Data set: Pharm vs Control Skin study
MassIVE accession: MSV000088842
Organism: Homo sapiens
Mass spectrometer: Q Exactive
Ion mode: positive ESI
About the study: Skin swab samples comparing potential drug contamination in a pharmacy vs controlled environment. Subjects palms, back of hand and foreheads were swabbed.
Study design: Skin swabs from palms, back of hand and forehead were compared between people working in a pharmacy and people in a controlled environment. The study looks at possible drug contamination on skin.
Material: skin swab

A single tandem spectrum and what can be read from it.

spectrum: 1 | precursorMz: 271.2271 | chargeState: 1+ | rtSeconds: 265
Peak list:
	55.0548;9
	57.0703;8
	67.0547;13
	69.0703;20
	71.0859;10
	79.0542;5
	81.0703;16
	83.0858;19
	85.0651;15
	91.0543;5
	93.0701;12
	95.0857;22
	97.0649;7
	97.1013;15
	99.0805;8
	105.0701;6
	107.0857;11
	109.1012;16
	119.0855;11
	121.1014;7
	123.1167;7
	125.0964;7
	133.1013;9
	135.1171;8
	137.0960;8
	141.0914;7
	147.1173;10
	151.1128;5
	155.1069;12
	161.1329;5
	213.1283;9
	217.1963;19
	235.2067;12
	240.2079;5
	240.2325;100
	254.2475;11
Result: Best ion formula, uncertain: C16H31O3+. Confidence 0.63.
Peak formulas, by exact mass: 55.0548 C4H7+; 57.0703 C4H9+; 67.0547 C5H7+; 69.0703 C5H9+; 71.0859 C5H11+; 79.0542 C6H7+; 81.0703 C6H9+; 83.0858 C6H11+; 85.0651 C5H9O+; 91.0543 C7H7+; 93.0701 C7H9+; 95.0857 C7H11+; 97.0649 C6H9O+; 97.1013 C7H13+; 99.0805 C6H11O+; 105.0701 C8H9+; 107.0857 C8H11+; 109.1012 C8H13+; 119.0855 C9H11+; 121.1014 C9H13+; 123.1167 C9H15+; 125.0964 C8H13O+; 133.1013 C10H13+; 135.1171 C10H15+; 137.0960 C9H13O+; 141.0914 C8H13O2+; 147.1173 C11H15+; 155.1069 C9H15O2+; 217.1963 C16H25+ loss of 3 H2O; 235.2067 C16H27O+ loss of 2 H2O
